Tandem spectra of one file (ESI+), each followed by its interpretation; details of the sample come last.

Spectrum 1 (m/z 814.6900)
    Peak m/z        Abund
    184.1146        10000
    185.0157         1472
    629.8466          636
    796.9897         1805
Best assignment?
Best ion formula, uncertain: C51H92NO6+. Some main peaks are unassigned, so the spectrum may be mixed. Elutes at 62.3 min.

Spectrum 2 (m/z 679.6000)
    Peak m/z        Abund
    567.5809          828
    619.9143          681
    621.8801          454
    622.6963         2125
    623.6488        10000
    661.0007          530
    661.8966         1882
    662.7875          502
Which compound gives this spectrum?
Reads as inorganic or metal-containing ion. (p = 0.65). Elutes at 62.2 min.

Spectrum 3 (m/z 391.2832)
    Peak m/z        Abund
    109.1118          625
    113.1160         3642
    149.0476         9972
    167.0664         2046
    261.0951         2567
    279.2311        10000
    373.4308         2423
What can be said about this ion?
The ion is C24H39O4+. This scan alone may not settle the call. Elutes at 62.5 min.

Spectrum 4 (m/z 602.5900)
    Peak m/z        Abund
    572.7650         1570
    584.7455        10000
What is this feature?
Reads as inorganic or metal-containing ion. This scan alone may not settle the call. (p = 0.78). Elutes at 62.2 min.

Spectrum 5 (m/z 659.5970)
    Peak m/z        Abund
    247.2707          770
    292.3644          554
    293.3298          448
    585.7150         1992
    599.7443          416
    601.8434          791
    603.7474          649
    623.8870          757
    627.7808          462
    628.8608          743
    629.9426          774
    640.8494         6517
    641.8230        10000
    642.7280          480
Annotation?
Reads as inorganic or metal-containing ion. (p = 0.65). Elutes at 62.4 min.

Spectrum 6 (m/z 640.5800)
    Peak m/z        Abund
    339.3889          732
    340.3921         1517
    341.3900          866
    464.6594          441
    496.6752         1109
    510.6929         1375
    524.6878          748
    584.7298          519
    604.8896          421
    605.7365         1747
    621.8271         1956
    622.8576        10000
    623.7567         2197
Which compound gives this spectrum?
Reads as inorganic or metal-containing ion. (p = 0.65). Elutes at 62.1 min.

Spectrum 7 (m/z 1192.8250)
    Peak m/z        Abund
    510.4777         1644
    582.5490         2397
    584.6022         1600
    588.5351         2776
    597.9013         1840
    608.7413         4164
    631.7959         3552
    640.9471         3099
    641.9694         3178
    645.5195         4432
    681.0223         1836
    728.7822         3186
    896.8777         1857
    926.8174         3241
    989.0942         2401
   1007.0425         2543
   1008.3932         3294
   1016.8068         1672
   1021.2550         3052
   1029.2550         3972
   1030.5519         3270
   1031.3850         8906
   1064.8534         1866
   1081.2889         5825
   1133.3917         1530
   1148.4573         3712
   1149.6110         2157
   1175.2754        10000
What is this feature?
Best ion formula, uncertain: C60H110N11O13+. Elutes at 62.5 min.

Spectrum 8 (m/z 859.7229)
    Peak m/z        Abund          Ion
    184.0839        10000 C8H12N2O3+•
    674.8247         2125
    801.9479          988
    841.9574         2067
Identity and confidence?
Probably SM 44:1;O3, C49H99N2O7P, as [M+H]+. This scan alone may not settle the call. (p = 0.75). Elutes at 62.4 min.

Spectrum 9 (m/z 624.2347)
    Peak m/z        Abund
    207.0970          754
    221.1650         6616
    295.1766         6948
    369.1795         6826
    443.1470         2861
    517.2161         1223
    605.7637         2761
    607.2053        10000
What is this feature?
Reads as siloxane background ion. This scan alone may not settle the call. (p = 0.93). Elutes at 62.2 min.

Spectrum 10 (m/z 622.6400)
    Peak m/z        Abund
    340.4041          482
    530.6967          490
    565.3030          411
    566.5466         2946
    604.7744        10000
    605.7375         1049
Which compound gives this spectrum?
Reads as inorganic or metal-containing ion. (p = 0.65). Elutes at 62.5 min.

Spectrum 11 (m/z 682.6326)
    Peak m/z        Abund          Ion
     95.0857          567     C7H11+
    109.1013          469     C8H13+
    252.2688         1041   C17H34N+
    264.2689         4443   C18H34N+
    265.2528         1864   C18H33O+
    282.2796        10000  C18H36NO+
    300.2901         4761 C18H38NO2+
    318.3007          623 C18H40NO3+
    424.3788          432 C26H50NO3+
    628.6047          440 C42H78NO2+ (3 H2O lost)
    646.6127         2590 C42H80NO3+ (2 H2O lost)
    664.6221         5645 C42H82NO4+ (H2O lost)
What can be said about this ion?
Tentatively the lipid Cer 42:1;O4 (C42H83NO5, [M+H]+). (p = 0.55). Elutes at 62.3 min.

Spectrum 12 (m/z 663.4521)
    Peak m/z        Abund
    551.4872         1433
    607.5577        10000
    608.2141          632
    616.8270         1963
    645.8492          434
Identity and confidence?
The ion is C42H64O4P+. This scan alone may not settle the call. Some main peaks are unassigned, so the spectrum may be mixed. Elutes at 62.4 min.

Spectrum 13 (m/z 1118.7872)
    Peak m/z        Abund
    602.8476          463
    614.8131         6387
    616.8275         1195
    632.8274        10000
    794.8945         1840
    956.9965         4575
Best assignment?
The ion is C60H112NO17+. This scan alone may not settle the call. Some main peaks are unassigned, so the spectrum may be mixed. Elutes at 62.2 min.

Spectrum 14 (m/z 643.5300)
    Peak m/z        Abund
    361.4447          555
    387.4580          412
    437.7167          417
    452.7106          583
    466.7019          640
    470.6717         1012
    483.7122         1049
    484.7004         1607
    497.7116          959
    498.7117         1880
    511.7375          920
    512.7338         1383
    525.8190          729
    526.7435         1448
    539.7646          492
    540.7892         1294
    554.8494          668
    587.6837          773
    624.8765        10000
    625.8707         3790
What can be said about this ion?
Reads as inorganic or metal-containing ion. (p = 0.65). Elutes at 62.4 min.

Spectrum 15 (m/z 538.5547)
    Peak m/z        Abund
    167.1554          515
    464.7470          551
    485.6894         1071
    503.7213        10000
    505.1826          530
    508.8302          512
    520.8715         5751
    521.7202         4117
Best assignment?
Best ion formula, uncertain: C35H72NO2+. Some main peaks are unassigned, so the spectrum may be mixed. Elutes at 62.5 min.

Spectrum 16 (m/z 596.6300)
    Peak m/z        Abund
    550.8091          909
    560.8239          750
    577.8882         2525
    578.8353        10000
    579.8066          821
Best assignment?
Best ion formula, uncertain: C39H82NO2+. This scan alone may not settle the call. Elutes at 62.2 min.

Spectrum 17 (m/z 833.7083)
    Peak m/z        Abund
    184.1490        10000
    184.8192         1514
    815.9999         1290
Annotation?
Best ion formula, uncertain: C47H98N2O7P+. This scan alone may not settle the call. Some main peaks are unassigned, so the spectrum may be mixed. Elutes at 62.5 min.

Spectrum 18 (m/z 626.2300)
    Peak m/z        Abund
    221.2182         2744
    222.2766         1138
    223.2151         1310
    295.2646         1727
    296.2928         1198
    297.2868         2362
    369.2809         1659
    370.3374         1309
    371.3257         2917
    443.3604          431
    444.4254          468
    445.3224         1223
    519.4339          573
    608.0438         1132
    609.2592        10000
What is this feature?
Reads as siloxane background ion. This scan alone may not settle the call. (p = 0.93). Elutes at 62.2 min.

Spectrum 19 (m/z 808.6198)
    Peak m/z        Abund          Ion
     95.0856          944     C7H11+
    109.1014          471     C8H13+
    292.3004         1014   C20H38N+
    390.2772         1862 C20H41NO4P+
    391.3210          629  C25H43O3+
    419.3521        10000  C27H47O3+
What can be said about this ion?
Best ion formula, uncertain: C47H87NO7P+. Likely class: Glycerophospholipids. (p = 0.83). Elutes at 62.4 min.

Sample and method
Sample origin: Homo sapiens
Mass spectrometer: LTQ Orbitrap Velos
Study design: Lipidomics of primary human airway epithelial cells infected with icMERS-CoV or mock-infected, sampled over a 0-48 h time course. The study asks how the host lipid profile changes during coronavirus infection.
Sample: material: primary human airway epithelial cells; time: 12 h; treatment: icMERS-CoV infection; method: lipidomics LC-MS/MS positive mode, HSS T3 column, LTQ Orbitrap Velos
Data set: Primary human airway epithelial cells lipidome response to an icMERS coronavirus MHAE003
